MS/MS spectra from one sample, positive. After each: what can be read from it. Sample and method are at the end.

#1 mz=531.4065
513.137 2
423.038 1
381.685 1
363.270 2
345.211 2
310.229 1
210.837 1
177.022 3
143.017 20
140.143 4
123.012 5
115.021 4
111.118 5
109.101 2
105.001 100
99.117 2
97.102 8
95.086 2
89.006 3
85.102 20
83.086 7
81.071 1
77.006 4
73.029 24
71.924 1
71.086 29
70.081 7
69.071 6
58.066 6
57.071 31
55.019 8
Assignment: Likely CCCCCCCCCCCCOC(=O)CCSCCC(=O)OCCCCCCC(O)CCCCC or a close isomer (C30H58O5S, [M+H]+). Likely class: Carboxylic acids and derivatives. Confidence 0.85. RT 16.5 min. Collision energy 30.
Ranked candidates for C30H58O5S [M+H]+: Didodecyl 3,3'-sulphinylbispropionate, CCCCCCCCCCCCOC(=O)CC[S+]([O-])CCC(=O)OCCCCCCCCCCCC, p=0.30; CCCCCCCCCCCCOC(=O)CCSCCC(=O)OCCCCCCC(O)CCCCC, p=0.05; CCCCCCCCCCCCOC(=O)CCSCC(O)C(=O)OCCCCCCCCCCCC, p=0.04; CC(C)CCCCCCCCCOC(=O)CC[S+]([O-])CCC(=O)OCCCCCCCCCC(C)C (in silico), p=0.03; CCCCCCCCCCCCOC(=O)CCSCCC(=O)OCCCCCCCCCCCCO (in silico), p=0.03; other, p=0.55
Fragment ions: 143.017 = C6H7O2S+; 123.012 = C3H7O3S+; 111.118 = C8H15+; 105.001 = C3H5O2S+; 97.102 = C7H13+; 85.102 = C6H13+; 83.086 = C6H11+; 77.006 = C2H5OS+; 73.029 = C3H5O2+; 71.086 = C5H11+; 69.071 = C5H9+; 57.071 = C4H9+; 55.019 = C3H3O+

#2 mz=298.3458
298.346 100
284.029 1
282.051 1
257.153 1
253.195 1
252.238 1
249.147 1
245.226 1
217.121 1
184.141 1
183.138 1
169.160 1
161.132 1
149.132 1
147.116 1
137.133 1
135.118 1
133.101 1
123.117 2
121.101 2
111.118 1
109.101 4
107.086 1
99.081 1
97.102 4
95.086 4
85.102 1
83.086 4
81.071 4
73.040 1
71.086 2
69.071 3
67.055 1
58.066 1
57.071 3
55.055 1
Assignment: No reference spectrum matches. Formula candidates: C20H44N+ (score 0.64, explains 66%). Assuming C20H44N+: main product ions: 111.118 C8H15+, 97.102 C7H13+, 85.102 C6H13+, 83.086 C6H11+, 71.086 C5H11+, 69.071 C5H9+, 58.066 C3H8N+, 57.071 C4H9+, 55.055 C4H7+. RT 16.7 min. Collision energy 30.

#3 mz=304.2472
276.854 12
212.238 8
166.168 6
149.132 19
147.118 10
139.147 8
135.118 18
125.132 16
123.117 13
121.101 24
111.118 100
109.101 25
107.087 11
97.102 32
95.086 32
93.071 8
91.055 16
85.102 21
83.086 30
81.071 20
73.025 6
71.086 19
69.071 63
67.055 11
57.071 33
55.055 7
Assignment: Tentative composition C16H34NO4+. Confidence 0.86. RT 16.8 min. Collision energy 30.
Fragment ions: 212.238 = C14H30N+; 147.118 = C11H15+; 135.118 = C10H15+; 125.132 = C9H17+; 123.117 = C9H15+; 121.101 = C9H13+; 111.118 = C8H15+; 109.101 = C8H13+; 97.102 = C7H13+; 95.086 = C7H11+; 93.071 = C7H9+; 91.055 = C7H7+; 85.102 = C6H13+; 83.086 = C6H11+; 81.071 = C6H9+; 71.086 = C5H11+; 69.071 = C5H9+; 67.055 = C5H7+; 57.071 = C4H9+; 55.055 = C4H7+

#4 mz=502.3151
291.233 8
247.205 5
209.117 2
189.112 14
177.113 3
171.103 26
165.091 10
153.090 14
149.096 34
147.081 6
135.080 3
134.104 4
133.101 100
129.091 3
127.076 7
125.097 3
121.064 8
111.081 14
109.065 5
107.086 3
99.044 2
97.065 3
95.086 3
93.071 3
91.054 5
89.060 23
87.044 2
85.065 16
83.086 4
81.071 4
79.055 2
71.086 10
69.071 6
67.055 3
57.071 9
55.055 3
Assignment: [M+NH4]+ of C29H40O6; best candidate, uncertain: CCCc1ccc(C2OC(C(O)CO)C3OC(c4ccc(CCC)cc4)OC(CCC)C3O2)cc1. Confidence 0.57. RT 17.2 min. Collision energy 30.
Ranked candidates for C29H40O6 [M+NH4]+: CCCc1ccc(C2OC(C(O)CO)C3OC(c4ccc(CCC)cc4)OC(CCC)C3O2)cc1, p=0.57; other, p=0.43
Fragment ions: 291.233 = C19H31O2+; 189.112 = C9H17O4+; 171.103 = C9H15O3+; 165.091 = C10H13O2+; 149.096 = C10H13O+; 147.081 = C10H11O+; 133.101 = C10H13+; 127.076 = C7H11O2+; 121.064 = C8H9O+; 111.081 = C7H11O+; 109.065 = C7H9O+; 91.054 = C7H7+; 85.065 = C5H9O+; 81.071 = C6H9+; 71.086 = C5H11+; 69.071 = C5H9+; 57.071 = C4H9+

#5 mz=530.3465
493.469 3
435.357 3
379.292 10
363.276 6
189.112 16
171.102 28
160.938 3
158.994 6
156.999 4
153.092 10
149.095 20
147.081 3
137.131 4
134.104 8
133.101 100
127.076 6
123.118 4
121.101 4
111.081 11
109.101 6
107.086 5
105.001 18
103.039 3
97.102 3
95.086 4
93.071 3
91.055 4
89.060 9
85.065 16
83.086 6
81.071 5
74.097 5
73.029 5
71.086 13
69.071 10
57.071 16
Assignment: Ion C31H48NO6+, likely [M+NH4]+ of C31H44O6; structure open. Likely class: Benzene and substituted derivatives. Confidence 0.83. RT 17.2 min. Collision energy 30.
Fragment ions: 363.276 = C19H39O6+; 189.112 = C9H17O4+; 171.102 = C9H15O3+; 158.994 = C5H3O6+; 153.092 = C9H13O2+; 133.101 = C10H13+; 127.076 = C7H11O2+; 123.118 = C9H15+; 111.081 = C7H11O+; 109.101 = C8H13+; 107.086 = C8H11+; 95.086 = C7H11+; 85.065 = C5H9O+; 83.086 = C6H11+; 81.071 = C6H9+; 73.029 = C3H5O2+; 71.086 = C5H11+; 69.071 = C5H9+; 57.071 = C4H9+

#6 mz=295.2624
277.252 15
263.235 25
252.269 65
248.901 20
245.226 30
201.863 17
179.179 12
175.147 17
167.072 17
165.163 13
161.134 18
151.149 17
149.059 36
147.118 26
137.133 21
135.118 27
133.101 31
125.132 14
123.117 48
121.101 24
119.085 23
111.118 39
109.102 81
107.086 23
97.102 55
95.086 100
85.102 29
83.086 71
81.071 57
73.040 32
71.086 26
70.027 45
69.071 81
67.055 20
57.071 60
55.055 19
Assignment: Tentatively the lipid FA 18:1;O methyl ester (C19H36O3, [M+H-H2O]+). Confidence 0.61. RT 17.4 min. Collision energy 30.
Fragment ions: 161.134 = C12H17+; 151.149 = C11H19+; 147.118 = C11H15+; 137.133 = C10H17+; 135.118 = C10H15+; 133.101 = C10H13+; 125.132 = C9H17+; 123.117 = C9H15+; 121.101 = C9H13+; 119.085 = C9H11+; 111.118 = C8H15+; 109.102 = C8H13+; 107.086 = C8H11+; 97.102 = C7H13+; 95.086 = C7H11+; 85.102 = C6H13+; 83.086 = C6H11+; 81.071 = C6H9+; 71.086 = C5H11+; 69.071 = C5H9+; 67.055 = C5H7+; 57.071 = C4H9+; 55.055 = C4H7+

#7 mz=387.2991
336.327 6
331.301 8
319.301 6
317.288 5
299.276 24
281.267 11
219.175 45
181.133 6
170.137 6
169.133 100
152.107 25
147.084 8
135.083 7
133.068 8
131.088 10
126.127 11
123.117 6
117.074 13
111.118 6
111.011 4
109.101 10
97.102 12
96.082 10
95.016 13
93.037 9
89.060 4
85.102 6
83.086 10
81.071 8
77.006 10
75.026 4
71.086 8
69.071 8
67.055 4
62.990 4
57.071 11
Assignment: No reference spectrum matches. No formula scored well. Small ions: 111.118 C8H15+, 109.101 C8H13+, 97.102 C7H13+, 96.082 C6H10N+, 85.102 C6H13+, 83.086 C6H11+, 81.071 C6H9+, 71.086 C5H11+, 69.071 C5H9+. RT 17.4 min. Collision energy 30.

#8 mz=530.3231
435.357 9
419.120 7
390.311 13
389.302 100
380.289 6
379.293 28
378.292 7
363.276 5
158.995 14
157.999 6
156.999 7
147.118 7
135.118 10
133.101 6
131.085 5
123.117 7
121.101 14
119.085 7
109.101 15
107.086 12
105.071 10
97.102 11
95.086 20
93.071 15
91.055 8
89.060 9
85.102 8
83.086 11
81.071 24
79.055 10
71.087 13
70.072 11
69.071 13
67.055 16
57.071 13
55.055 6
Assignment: The ion is C27H49NO7P+. Likely class: Glycerophospholipids. Confidence 1.00. RT 17.6 min. Collision energy 30.
Fragment ions: 147.118 = C11H15+; 135.118 = C10H15+; 133.101 = C10H13+; 131.085 = C10H11+; 123.117 = C9H15+; 121.101 = C9H13+; 119.085 = C9H11+; 109.101 = C8H13+; 107.086 = C8H11+; 105.071 = C8H9+; 97.102 = C7H13+; 95.086 = C7H11+; 93.071 = C7H9+; 91.055 = C7H7+; 85.102 = C6H13+; 83.086 = C6H11+; 81.071 = C6H9+; 79.055 = C6H7+; 71.087 = C5H11+; 69.071 = C5H9+; 67.055 = C5H7+; 57.071 = C4H9+; 55.055 = C4H7+

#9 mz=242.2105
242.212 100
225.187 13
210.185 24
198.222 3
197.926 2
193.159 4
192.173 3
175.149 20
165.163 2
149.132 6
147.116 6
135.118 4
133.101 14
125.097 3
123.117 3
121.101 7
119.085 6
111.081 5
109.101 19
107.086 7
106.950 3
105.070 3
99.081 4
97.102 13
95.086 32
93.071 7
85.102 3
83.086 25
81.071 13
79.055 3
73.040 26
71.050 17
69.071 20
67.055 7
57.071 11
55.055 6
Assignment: Ion C14H28NO2+, likely [M+H]+ of C14H27NO2; structure open. Confidence 0.74. RT 17.8 min. Collision energy 30.
Ranked candidates for C14H27NO2 [M+H]+: methyl (Z)-13-aminotridec-8-enoate, COC(=O)CCCCCCC=CCCCCN, p=0.23; other, p=0.77
Fragment ions: 242.212 = C14H28NO2+ precursor; 225.187 = C14H25O2+; 210.185 = C13H24NO+; 198.222 = C13H28N+; 193.159 = C13H21O+; 175.149 = C13H19+; 133.101 = C10H13+; 125.097 = C8H13O+; 123.117 = C9H15+; 121.101 = C9H13+; 119.085 = C9H11+; 111.081 = C7H11O+; 109.101 = C8H13+; 107.086 = C8H11+; 105.070 = C8H9+; 99.081 = C6H11O+; 97.102 = C7H13+; 95.086 = C7H11+; 93.071 = C7H9+; 85.102 = C6H13+; 83.086 = C6H11+; 81.071 = C6H9+; 79.055 = C6H7+; 71.050 = C4H7O+; 69.071 = C5H9+; 67.055 = C5H7+; 57.071 = C4H9+; 55.055 = C4H7+

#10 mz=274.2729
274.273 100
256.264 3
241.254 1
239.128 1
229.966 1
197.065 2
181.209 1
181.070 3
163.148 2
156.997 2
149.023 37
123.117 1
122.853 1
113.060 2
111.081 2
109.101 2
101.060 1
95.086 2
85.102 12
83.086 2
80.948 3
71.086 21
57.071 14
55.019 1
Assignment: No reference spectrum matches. No formula scored well. Small ions: 85.102 C6H13+, 57.071 C4H9+. RT 18.1 min. Collision energy 30.

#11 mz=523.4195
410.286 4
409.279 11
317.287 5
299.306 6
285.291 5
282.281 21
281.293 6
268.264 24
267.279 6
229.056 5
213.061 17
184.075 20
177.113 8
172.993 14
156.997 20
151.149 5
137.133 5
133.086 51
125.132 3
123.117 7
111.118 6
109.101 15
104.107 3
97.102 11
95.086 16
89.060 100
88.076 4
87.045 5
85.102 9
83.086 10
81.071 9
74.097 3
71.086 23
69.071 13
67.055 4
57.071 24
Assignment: Tentative composition C28H59O8+. Confidence 0.58. RT 18.1 min. Collision energy 30.
Ranked candidates for C28H58O8 [M+H]+: CCCCCCCCCCCCCCOCCOCCOCCOCCOCCOCCOCCO, p=0.33; other, p=0.67
Fragment ions: 213.061 = C6H13O8+; 151.149 = C11H19+; 137.133 = C10H17+; 123.117 = C9H15+; 111.118 = C8H15+; 109.101 = C8H13+; 97.102 = C7H13+; 95.086 = C7H11+; 87.045 = C4H7O2+; 85.102 = C6H13+; 83.086 = C6H11+; 81.071 = C6H9+; 71.086 = C5H11+; 69.071 = C5H9+; 57.071 = C4H9+

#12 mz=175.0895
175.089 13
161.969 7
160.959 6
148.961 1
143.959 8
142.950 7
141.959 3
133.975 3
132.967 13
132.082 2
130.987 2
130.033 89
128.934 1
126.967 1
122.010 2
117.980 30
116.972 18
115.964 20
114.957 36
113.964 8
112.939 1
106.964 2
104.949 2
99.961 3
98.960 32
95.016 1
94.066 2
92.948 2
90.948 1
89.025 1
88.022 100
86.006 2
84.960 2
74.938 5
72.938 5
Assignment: [M+H]+ of C7H14N2OS; best candidate, uncertain: N,N-dimethylmorpholine-4-carbothioamide, CN(C)C(=S)N1CCOCC1. This scan alone may not settle the call. Confidence 0.60. RT 18.6 min. Collision energy 30.
Ranked candidates for C7H14N2OS [M+H]+: N,N-dimethylmorpholine-4-carbothioamide, CN(C)C(=S)N1CCOCC1, p=0.60; other, p=0.40
Fragment ions: 175.089 = C7H15N2OS+ precursor; 130.033 = C5H8NOS+; 88.022 = C3H6NS+

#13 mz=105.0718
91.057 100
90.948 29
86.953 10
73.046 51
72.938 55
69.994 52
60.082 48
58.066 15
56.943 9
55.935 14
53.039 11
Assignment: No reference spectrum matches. No formula scored well. Losses from the precursor: CH4O to 73.046. RT 19.2 min. Collision energy 30.

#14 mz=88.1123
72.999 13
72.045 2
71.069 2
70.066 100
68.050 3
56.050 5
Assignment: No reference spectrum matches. No formula scored well. RT 19.9 min. Collision energy 30.

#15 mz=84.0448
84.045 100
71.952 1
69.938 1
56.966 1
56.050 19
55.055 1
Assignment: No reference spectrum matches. No formula scored well. Losses from the precursor: CO to 56.050. Small ions: 56.050 C3H6N+. RT 20.1 min. Collision energy 30.

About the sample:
Species: Homo sapiens
Acquired on: Agilent 6545 QTOF
Sample metadata: genotype: KDM2B knockdown (shKDM2B); extract: 80% methanol; strain: MDA-MB-231; material: breast cancer cells; chromatography: Reversed phase; Agilent InfityLab Poroshell 120 SB-C18 (100 x 2.1mm, 2.7um)
Data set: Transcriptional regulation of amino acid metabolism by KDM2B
